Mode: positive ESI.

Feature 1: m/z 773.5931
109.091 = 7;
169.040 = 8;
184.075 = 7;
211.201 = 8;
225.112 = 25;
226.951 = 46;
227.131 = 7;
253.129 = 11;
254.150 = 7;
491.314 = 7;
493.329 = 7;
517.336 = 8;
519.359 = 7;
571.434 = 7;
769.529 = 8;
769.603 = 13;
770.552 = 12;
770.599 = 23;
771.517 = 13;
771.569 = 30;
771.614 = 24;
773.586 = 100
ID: Tentative composition C43H83NO8P+. The selected precursor is its M+1 isotope peak. Elutes at 10.8 min.

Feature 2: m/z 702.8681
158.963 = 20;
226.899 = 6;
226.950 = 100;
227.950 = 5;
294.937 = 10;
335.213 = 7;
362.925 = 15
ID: Probably not a sample metabolite as such: salt cluster ion, C10O10F15Na6+. (p = 0.64). Elutes at 12.0 min.

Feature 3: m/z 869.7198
226.947 = 8;
319.203 = 8;
319.234 = 6;
321.228 = 10 (C16H33O6+);
323.216 = 5 (C14H31N2O6+);
351.253 = 9 (C21H35O4+);
572.470 = 6;
587.428 = 6 (C31H59N2O8+);
587.461 = 6 (C32H63N2O7+);
588.458 = 7;
613.445 = 8 (C33H61N2O8+);
617.472 = 6 (C33H65N2O8+);
641.521 = 6;
731.592 = 6;
799.611 = 9;
865.602 = 7;
865.693 = 8;
866.676 = 10;
867.524 = 10;
867.575 = 8;
867.676 = 40;
869.719 = 100 (precursor)
ID: Tentative composition C50H97N2O9+. Another ion of the same compound would help confirm this. (p = 0.53). Elutes at 11.0 min.

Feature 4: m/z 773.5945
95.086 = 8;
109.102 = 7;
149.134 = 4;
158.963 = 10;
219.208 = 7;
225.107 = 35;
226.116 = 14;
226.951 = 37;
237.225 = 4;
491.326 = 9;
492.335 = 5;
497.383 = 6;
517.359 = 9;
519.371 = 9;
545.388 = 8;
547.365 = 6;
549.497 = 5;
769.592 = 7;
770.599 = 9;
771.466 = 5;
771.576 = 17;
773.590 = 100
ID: Tentative composition C43H83NO8P+. The selected precursor is its M+1 isotope peak. Elutes at 10.9 min.

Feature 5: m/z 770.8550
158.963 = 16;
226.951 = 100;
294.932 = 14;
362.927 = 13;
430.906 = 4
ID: Probably not a sample metabolite as such: salt cluster ion, C11H7O18F6Na10+. (p = 0.90). Elutes at 12.1 min.

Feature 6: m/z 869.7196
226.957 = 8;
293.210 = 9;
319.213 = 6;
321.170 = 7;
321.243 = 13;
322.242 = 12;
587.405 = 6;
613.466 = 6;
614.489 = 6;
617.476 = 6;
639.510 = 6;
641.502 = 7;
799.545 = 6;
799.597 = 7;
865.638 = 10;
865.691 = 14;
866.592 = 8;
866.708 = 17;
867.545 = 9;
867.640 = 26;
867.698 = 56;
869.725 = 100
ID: Tentative composition C50H97N2O9+. Another ion of the same compound would help confirm this. Elutes at 10.9 min.

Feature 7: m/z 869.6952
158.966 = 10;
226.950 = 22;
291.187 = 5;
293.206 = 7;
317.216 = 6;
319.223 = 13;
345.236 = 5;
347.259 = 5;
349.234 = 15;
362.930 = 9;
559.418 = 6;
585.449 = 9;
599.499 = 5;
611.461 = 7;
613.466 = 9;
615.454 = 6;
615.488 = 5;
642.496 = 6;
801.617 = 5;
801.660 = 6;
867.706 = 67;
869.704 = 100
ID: Unassigned. Elutes at 12.0 min.

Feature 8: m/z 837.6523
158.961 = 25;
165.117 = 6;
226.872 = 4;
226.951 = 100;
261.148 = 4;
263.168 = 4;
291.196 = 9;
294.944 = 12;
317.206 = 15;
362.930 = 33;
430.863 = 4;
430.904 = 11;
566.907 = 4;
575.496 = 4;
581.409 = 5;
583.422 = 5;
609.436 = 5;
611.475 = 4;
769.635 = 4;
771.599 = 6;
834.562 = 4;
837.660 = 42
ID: Tentative composition C47H93N2NaO6P+. The selected precursor is its M+2 isotope peak. Elutes at 12.0 min.

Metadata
Source given for the study: animalia
MS platform: maXis
Preparation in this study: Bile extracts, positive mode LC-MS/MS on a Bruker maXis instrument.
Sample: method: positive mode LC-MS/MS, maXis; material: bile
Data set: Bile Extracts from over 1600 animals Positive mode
